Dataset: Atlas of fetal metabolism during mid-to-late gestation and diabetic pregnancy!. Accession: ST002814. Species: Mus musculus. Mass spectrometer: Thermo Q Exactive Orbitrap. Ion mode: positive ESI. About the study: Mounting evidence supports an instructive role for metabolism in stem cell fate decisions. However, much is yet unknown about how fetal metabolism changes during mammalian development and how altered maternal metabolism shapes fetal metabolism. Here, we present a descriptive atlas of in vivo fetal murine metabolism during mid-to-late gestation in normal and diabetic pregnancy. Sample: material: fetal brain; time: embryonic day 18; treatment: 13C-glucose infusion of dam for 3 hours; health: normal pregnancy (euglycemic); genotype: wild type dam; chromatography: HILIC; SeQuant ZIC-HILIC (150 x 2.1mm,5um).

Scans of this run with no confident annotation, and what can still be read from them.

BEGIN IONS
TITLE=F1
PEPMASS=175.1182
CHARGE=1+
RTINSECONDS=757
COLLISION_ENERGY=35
60.056 44
70.066 72 C4H8N+
72.081 6 C4H10N+
88.022 63
112.087 8 C5H10N3+ (loss of CH5NO2)
116.071 84 C5H10NO2+ (loss of CH5N3)
130.032 63
130.097 32 C5H12N3O+ (loss of CH3NO)
158.092 31 C6H12N3O2+ (loss of NH3)
175.119 100 precursor
END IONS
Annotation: [M+H]+ of C6H14N4O2; best candidate, uncertain: Arginine, NC(N)=NCCCC(N)C(=O)O. Likely class: Carboxylic acids and derivatives. Confidence 0.69.
Structure candidates for C6H14N4O2 [M+H]+, most likely first: Arginine, NC(N)=NCCCC(N)C(=O)O: 69%; not listed: 31%

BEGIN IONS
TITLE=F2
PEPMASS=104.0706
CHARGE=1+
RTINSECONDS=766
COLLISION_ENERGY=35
57.034 16 C3H5O+ (loss of CH5NO)
58.066 13 C3H8N+ (loss of CH2O2)
75.044 7 C3H7O2+ (loss of CH3N)
86.060 100 C4H8NO+ (loss of H2O)
87.044 17 C4H7O2+ (loss of NH3)
104.071 85 precursor
END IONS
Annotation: [M+H]+ of C4H9NO2; best candidate, uncertain: 3-aminoisobutanoic acid, CC(CN)C(=O)O. Confidence 0.62.
Structure candidates for C4H9NO2 [M+H]+, most likely first: 3-aminoisobutanoic acid, CC(CN)C(=O)O: 62%; not listed: 38%

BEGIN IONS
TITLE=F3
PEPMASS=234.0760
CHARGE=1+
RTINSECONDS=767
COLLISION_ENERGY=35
112.073 15 C4H11NNaO+
129.054 2
144.993 100 C3H6NaO3S+ (loss of C4H11NO)
155.070 4
163.003 5 C3H8NaO4S+ (loss of C4H9N)
173.081 8
186.019 3
196.022 2
217.107 8
234.076 32 precursor
END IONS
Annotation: [M+Na]+ of C7H17NO4S; best candidate, uncertain: C[N+](C)(CCO)CCCS(=O)(=O)[O-]. Likely class: Organic sulfonic acids and derivatives. Confidence 0.58.
Structure candidates for C7H17NO4S [M+Na]+, most likely first: C[N+](C)(CCO)CCCS(=O)(=O)[O-]: 58%; not listed: 42%

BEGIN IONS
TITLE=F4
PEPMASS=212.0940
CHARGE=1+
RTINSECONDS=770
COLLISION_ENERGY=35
58.066 1 C3H8N+
72.081 2 C4H10N+
90.092 7 C4H12NO+
123.011 5 C3H7O3S+ (loss of C4H11NO)
168.068 3 C5H14NO3S+ (loss of C2H4O)
212.094 100 precursor
END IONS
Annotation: Composition C7H18NO4S+; not identified further. Likely class: Organic sulfonic acids and derivatives. Confidence 1.00.
Structure candidates for C7H17NO4S [M+H]+, most likely first: C[N+](C)(CCO)CCCS(=O)(=O)[O-]: 30%; not listed: 70%

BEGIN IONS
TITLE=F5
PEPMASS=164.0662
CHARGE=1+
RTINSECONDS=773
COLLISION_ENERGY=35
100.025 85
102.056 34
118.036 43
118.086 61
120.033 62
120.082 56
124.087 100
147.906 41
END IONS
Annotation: Likely magnesium adduct ion: MgC6H10N3O+. A better scan would help confirm this. Confidence 0.86.

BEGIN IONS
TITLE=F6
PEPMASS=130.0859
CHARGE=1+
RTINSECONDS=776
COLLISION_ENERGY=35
61.887 3
71.049 5 C4H7O+ (loss of C2H5NO)
84.045 26 C4H6NO+ (loss of C2H6O)
84.081 100 C5H10N+ (loss of CH2O2)
115.882 5
119.009 4
130.086 84 precursor
END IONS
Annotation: Likely formula C6H11NO2 ([M+H]+, ion C6H12NO2+). Likely class: Carboxylic acids and derivatives. Confidence 0.71.
Structure candidates for C6H11NO2 [M+H]+, most likely first: Pipecolic acid, O=C(O)C1CCCCN1: 18%; cycloleucine, NC1(C(=O)O)CCCC1: 5%; N-Methyl-L-proline, CN1CCCC1C(=O)O: 4%; not listed: 73%

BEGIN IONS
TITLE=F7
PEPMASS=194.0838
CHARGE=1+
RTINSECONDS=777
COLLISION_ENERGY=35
68.958 1
71.073 4
72.081 54 C4H10N+
123.011 31 C3H7O3S+ (loss of C4H9N)
128.007 1
135.044 5
141.021 6
147.080 11
148.111 2
194.084 100 precursor
END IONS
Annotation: Tentative composition C7H16NO3S+. Confidence 0.77.

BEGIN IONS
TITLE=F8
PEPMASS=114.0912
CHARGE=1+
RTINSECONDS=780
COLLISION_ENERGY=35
50.866 6
54.607 6
60.664 6
62.152 6
68.376 7
70.066 100 C4H8N+ (loss of C2H4O)
75.716 9
88.076 20 C4H10NO+ (loss of C2H2)
91.286 8
END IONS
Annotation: Likely formula C6H11NO ([M+H]+, ion C6H12NO+). Confidence 0.84.
Structure candidates for C6H13NO2 [M+H-H2O]+, most likely first: 4-(2-Hydroxyethyl)morpholine, OCCN1CCOCC1: 17%; not listed: 83%

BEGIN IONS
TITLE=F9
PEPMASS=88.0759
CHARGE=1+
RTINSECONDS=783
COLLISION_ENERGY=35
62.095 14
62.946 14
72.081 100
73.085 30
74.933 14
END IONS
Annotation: Candidate ion formulas, none certain: C4H10NO+ (score 0.09, explains 38%). By mass alone: 72.081 C4H10N+.

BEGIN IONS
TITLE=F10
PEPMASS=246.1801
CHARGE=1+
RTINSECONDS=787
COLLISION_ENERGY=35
58.066 6 C3H8N+
98.097 3
100.076 84 C5H10NO+
117.102 16 C5H13N2O+
118.086 9 C5H12NO2+
128.071 3
169.096 3
170.080 4
187.107 5 C8H15N2O3+ (loss of C3H9N)
246.181 100 precursor
END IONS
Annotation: Likely formula C11H24N3O3 ([M]+, ion C11H24N3O3+). Confidence 0.71.
Structure candidates for C11H24N3O3 [M]+, most likely first: C[N+](C)(C)CC(=O)NCCCCC(N)C(=O)O: 22%; C[N+](C)(C)CC(=O)NC(CCCCN)C(=O)O (in silico): 12%; not listed: 66%

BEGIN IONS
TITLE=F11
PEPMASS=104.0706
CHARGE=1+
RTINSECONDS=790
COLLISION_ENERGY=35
57.034 15 C3H5O+ (loss of CH5NO)
58.066 10 C3H8N+ (loss of CH2O2)
60.057 4
86.060 99 C4H8NO+ (loss of H2O)
87.044 20 C4H7O2+ (loss of NH3)
104.071 100 precursor
END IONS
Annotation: [M+H]+ of C4H9NO2; best candidate, uncertain: 3-aminoisobutanoic acid, CC(CN)C(=O)O. Confidence 0.62.
Structure candidates for C4H9NO2 [M+H]+, most likely first: 3-aminoisobutanoic acid, CC(CN)C(=O)O: 62%; not listed: 38%

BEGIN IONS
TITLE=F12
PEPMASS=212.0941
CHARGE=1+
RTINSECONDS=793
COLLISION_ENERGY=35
58.066 1 C3H8N+
72.081 2 C4H10N+
90.092 7 C4H12NO+
123.011 6 C3H7O3S+ (loss of C4H11NO)
168.068 3 C5H14NO3S+ (loss of C2H4O)
212.094 100 precursor
END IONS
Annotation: Composition C7H18NO4S+; not identified further. Likely class: Organic sulfonic acids and derivatives. Confidence 1.00.
Structure candidates for C7H17NO4S [M+H]+, most likely first: C[N+](C)(CCO)CCCS(=O)(=O)[O-]: 30%; not listed: 70%

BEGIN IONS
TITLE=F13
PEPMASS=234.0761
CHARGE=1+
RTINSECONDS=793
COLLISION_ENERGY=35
112.073 18 C4H11NNaO+
144.993 100 C3H6NaO3S+ (loss of C4H11NO)
155.070 7
163.003 4
173.080 14
217.107 10
234.075 38 precursor
END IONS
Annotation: [M+Na]+ of C7H17NO4S; best candidate, uncertain: C[N+](C)(CCO)CCCS(=O)(=O)[O-]. Likely class: Organic sulfonic acids and derivatives. Confidence 0.59.
Structure candidates for C7H17NO4S [M+Na]+, most likely first: C[N+](C)(CCO)CCCS(=O)(=O)[O-]: 59%; not listed: 41%

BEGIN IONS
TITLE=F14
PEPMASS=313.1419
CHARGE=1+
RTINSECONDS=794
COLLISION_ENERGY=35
87.999 1
88.960 1
91.030 1
91.054 100 C7H7+
91.077 2
136.144 1
149.023 45 C8H5O3+
158.015 2
193.134 5
221.129 2
END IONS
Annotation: [M+H]+ of C19H20O4; probably Benzyl butyl phthalate, CCCCOC(=O)c1ccccc1C(=O)OCc1ccccc1 or a near isomer. Likely class: Benzene and substituted derivatives. Confidence 0.86.
Structure candidates for C19H20O4 [M+H]+, most likely first: Benzyl butyl phthalate, CCCCOC(=O)c1ccccc1C(=O)OCc1ccccc1: 86%; not listed: 14%

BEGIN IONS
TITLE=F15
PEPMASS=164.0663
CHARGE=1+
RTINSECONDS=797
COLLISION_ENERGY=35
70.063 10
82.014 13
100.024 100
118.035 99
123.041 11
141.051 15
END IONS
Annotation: Likely magnesium adduct ion: MgC6H10N3O+. Confidence 0.56.

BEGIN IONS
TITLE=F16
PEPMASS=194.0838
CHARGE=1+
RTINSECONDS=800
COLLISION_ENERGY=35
58.066 2
71.073 6
72.081 51 C4H10N+
123.011 24 C3H7O3S+ (loss of C4H9N)
135.044 6
141.011 2
141.021 7
147.080 16
149.894 1
194.084 100 precursor
END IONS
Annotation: Tentative composition C7H16NO3S+. Confidence 0.77.

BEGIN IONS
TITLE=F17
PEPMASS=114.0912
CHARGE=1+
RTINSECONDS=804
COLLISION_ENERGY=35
50.227 8
67.286 9
70.066 100 C4H8N+ (loss of C2H4O)
85.559 10
88.076 30 C4H10NO+ (loss of C2H2)
END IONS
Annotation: Likely formula C6H11NO ([M+H]+, ion C6H12NO+). Confidence 0.86.
Structure candidates for C6H13NO2 [M+H-H2O]+, most likely first: 4-(2-Hydroxyethyl)morpholine, OCCN1CCOCC1: 16%; not listed: 84%

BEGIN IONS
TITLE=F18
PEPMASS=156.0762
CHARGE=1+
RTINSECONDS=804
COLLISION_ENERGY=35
66.989 5
95.061 9 C5H7N2+ (loss of CH3NO2)
110.071 100 C5H8N3+ (loss of CH2O2)
156.076 29 precursor
END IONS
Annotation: Likely formula C6H9N3O2 ([M+H]+, ion C6H10N3O2+). Confidence 0.77.
Structure candidates for C6H9N3O2 [M+H]+, most likely first: histidine, NC(Cc1c[nH]cn1)C(=O)O: 38%; 3-(1-Pyrazolyl)-alanine, NC(Cn1cccn1)C(=O)O: 7%; Cc1ncc(N)n1CC(=O)O (in silico): 5%; not listed: 50%

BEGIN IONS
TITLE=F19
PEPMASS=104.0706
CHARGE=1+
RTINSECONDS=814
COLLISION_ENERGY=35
57.034 16 C3H5O+ (loss of CH5NO)
58.066 11 C3H8N+ (loss of CH2O2)
69.034 4
86.060 100 C4H8NO+ (loss of H2O)
87.044 21 C4H7O2+ (loss of NH3)
104.071 86 precursor
END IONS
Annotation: [M+H]+ of C4H9NO2; a weak lead is 3-aminoisobutanoic acid, CC(CN)C(=O)O or something close to it. Confidence 0.57.
Structure candidates for C4H9NO2 [M+H]+, most likely first: 3-aminoisobutanoic acid, CC(CN)C(=O)O: 24%; not listed: 76%

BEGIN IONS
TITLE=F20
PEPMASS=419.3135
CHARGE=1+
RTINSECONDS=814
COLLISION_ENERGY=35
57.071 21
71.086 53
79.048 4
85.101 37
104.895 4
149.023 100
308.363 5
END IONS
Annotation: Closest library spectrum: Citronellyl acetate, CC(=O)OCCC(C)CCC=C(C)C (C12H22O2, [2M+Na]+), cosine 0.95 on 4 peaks; too weak to name it. Candidate ion formulas, none certain: C26H43O4+ (score 0.88, explains 82%). Assuming C26H43O4+: assigned ions: 149.023 C8H5O3+, 85.101 C6H13+, 71.086 C5H11+, 57.071 C4H9+.

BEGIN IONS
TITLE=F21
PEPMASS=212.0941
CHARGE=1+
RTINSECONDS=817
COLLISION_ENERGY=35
58.066 1 C3H8N+
72.081 2 C4H10N+
90.092 7 C4H12NO+
123.011 5 C3H7O3S+ (loss of C4H11NO)
168.068 3 C5H14NO3S+ (loss of C2H4O)
212.094 100 precursor
END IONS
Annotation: Composition C7H18NO4S+; not identified further. Likely class: Organic sulfonic acids and derivatives. Confidence 1.00.
Structure candidates for C7H17NO4S [M+H]+, most likely first: C[N+](C)(CCO)CCCS(=O)(=O)[O-]: 30%; not listed: 70%

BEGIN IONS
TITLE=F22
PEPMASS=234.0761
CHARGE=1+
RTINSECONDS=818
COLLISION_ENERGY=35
89.060 2
112.073 17 C4H11NNaO+
119.041 2
129.054 3
144.993 100 C3H6NaO3S+ (loss of C4H11NO)
155.070 7
163.004 4
173.081 10
217.106 10
234.075 25 precursor
END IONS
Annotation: [M+Na]+ of C7H17NO4S; best candidate, uncertain: C[N+](C)(CCO)CCCS(=O)(=O)[O-]. Likely class: Organic sulfonic acids and derivatives. Confidence 0.59.
Structure candidates for C7H17NO4S [M+Na]+, most likely first: C[N+](C)(CCO)CCCS(=O)(=O)[O-]: 59%; not listed: 41%

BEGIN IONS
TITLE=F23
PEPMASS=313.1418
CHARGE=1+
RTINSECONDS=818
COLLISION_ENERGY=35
91.030 2
91.054 100 C7H7+
91.077 2
143.001 1
149.023 42 C8H5O3+
176.025 3
176.107 2
193.133 5
221.128 2
239.138 2
END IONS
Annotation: [M+H]+ of C19H20O4; probably Benzyl butyl phthalate, CCCCOC(=O)c1ccccc1C(=O)OCc1ccccc1 or a near isomer. Confidence 0.86.
Structure candidates for C19H20O4 [M+H]+, most likely first: Benzyl butyl phthalate, CCCCOC(=O)c1ccccc1C(=O)OCc1ccccc1: 86%; not listed: 14%

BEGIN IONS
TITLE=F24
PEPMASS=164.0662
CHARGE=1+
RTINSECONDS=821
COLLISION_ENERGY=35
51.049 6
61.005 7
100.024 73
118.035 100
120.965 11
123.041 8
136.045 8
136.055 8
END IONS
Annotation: Likely magnesium adduct ion: MgC6H10N3O+. Confidence 0.87.

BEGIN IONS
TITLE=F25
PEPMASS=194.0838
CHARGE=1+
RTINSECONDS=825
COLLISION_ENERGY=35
56.006 1
58.066 1
71.073 5
72.081 51 C4H10N+
99.995 1
123.011 30 C3H7O3S+ (loss of C4H9N)
135.044 7
141.021 5
147.080 15
194.084 100 precursor
END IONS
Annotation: Tentative composition C7H16NO3S+. Confidence 0.77.

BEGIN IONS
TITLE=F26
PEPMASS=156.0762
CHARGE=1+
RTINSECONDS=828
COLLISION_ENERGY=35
66.191 8
95.061 13 C5H7N2+ (loss of CH3NO2)
99.351 9
110.071 100 C5H8N3+ histidine immonium
156.076 54 precursor
END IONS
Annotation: histidine, NC(Cc1c[nH]cn1)C(=O)O; C6H9N3O2, [M+H]+. No standard was run. Likely class: Carboxylic acids and derivatives. Confidence 0.95.
Structure candidates for C6H9N3O2 [M+H]+, most likely first: histidine, NC(Cc1c[nH]cn1)C(=O)O: 95%; not listed: 5%

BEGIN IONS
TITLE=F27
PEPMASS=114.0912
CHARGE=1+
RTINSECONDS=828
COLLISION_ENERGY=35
70.066 100 C4H8N+ (loss of C2H4O)
88.076 28 C4H10NO+ (loss of C2H2)
92.924 12
103.988 13
END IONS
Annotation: Likely formula C6H11NO ([M+H]+, ion C6H12NO+). Confidence 0.77.
Structure candidates for C6H11NO [M+H]+, most likely first: 2,4,5-trimethyl-2,5-dihydro-1,3-oxazole, CC1=NC(C)OC1C: 26%; not listed: 74%

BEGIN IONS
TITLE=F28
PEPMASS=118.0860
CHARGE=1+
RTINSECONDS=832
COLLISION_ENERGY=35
74.061 100 C3H8NO+ (loss of C2H4O)
84.818 12
90.568 15
102.055 32 C4H8NO2+ (loss of CH4)
END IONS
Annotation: Composition C5H12NO2+; not identified further. Confidence 0.99.

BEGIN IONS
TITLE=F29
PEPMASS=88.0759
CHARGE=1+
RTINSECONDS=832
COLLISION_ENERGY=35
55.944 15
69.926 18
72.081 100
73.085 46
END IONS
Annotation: Composition C4H10NO+; not identified further. A better scan would help confirm this.

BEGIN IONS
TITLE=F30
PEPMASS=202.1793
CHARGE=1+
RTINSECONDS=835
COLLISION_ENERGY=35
62.061 12 C2H8NO+
97.991 2
102.091 36 C5H12NO+
109.042 3
123.117 4 C9H15+ (loss of C2H9NO2)
146.118 3 C7H16NO2+ (loss of C4H8)
157.086 4
202.179 100 precursor
END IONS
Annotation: [M+H]+ of C11H23NO2, probably 4-Hydroxy-1-(2-hydroxyethyl)-2,2,6,6-tetramethylpiperidine, CC1(C)CC(O)CC(C)(C)N1CCO. Likely class: Piperidines. Confidence 0.77.
Structure candidates for C11H23NO2 [M+H]+, most likely first: 4-Hydroxy-1-(2-hydroxyethyl)-2,2,6,6-tetramethylpiperidine, CC1(C)CC(O)CC(C)(C)N1CCO: 77%; 1-(2-hydroxyethyl)-2,2,5,6-tetramethylpiperidin-4-ol, CC1C(O)CC(C)(C)N(CCO)C1C: 4%; 1-(2-hydroxyethyl)-2,2,5,5-tetramethylpiperidin-4-ol, CC1(C)CN(CCO)C(C)(C)CC1O: 4%; not listed: 15%

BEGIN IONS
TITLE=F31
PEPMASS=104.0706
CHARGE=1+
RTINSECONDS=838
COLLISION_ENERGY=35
57.034 14 C3H5O+ (loss of CH5NO)
57.086 3
58.066 10 C3H8N+ (loss of CH2O2)
69.034 5 C4H5O+ (loss of H2O + NH3)
75.044 3
86.060 100 C4H8NO+ (loss of H2O)
87.044 14 C4H7O2+ (loss of NH3)
104.071 87 precursor
END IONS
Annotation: [M+H]+ of C4H9NO2; best candidate, uncertain: 3-aminoisobutanoic acid, CC(CN)C(=O)O. Confidence 0.62.
Structure candidates for C4H9NO2 [M+H]+, most likely first: 3-aminoisobutanoic acid, CC(CN)C(=O)O: 62%; not listed: 38%

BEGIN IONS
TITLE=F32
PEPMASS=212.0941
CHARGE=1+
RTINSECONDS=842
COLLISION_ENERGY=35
58.066 1 C3H8N+
72.081 2 C4H10N+
90.092 7 C4H12NO+
123.011 5 C3H7O3S+ (loss of C4H11NO)
168.068 4 C5H14NO3S+ (loss of C2H4O)
212.094 100 precursor
END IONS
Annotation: Composition C7H18NO4S+; not identified further. Likely class: Organic sulfonic acids and derivatives. Confidence 1.00.
Structure candidates for C7H17NO4S [M+H]+, most likely first: C[N+](C)(CCO)CCCS(=O)(=O)[O-]: 30%; not listed: 70%

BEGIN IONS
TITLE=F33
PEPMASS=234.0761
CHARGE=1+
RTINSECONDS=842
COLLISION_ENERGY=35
111.045 3
112.073 17 C4H11NNaO+
129.054 2
144.993 100 C3H6NaO3S+ (loss of C4H11NO)
155.070 6
163.004 6 C3H8NaO4S+ (loss of C4H9N)
173.080 12
199.097 2
217.106 10
234.075 33 precursor
END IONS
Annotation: [M+Na]+ of C7H17NO4S; best candidate, uncertain: C[N+](C)(CCO)CCCS(=O)(=O)[O-]. Likely class: Organic sulfonic acids and derivatives. Confidence 0.59.
Structure candidates for C7H17NO4S [M+Na]+, most likely first: C[N+](C)(CCO)CCCS(=O)(=O)[O-]: 59%; not listed: 41%

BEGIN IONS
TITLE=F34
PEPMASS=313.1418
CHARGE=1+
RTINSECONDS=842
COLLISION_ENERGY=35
91.054 100 C7H7+
101.971 1
149.023 50 C8H5O3+
158.014 1
164.106 1
176.025 2
176.107 2
193.133 5
221.128 2
239.139 1
END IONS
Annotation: [M+H]+ of C19H20O4; probably Benzyl butyl phthalate, CCCCOC(=O)c1ccccc1C(=O)OCc1ccccc1 or a near isomer. Likely class: Benzene and substituted derivatives. Confidence 0.86.
Structure candidates for C19H20O4 [M+H]+, most likely first: Benzyl butyl phthalate, CCCCOC(=O)c1ccccc1C(=O)OCc1ccccc1: 86%; not listed: 14%
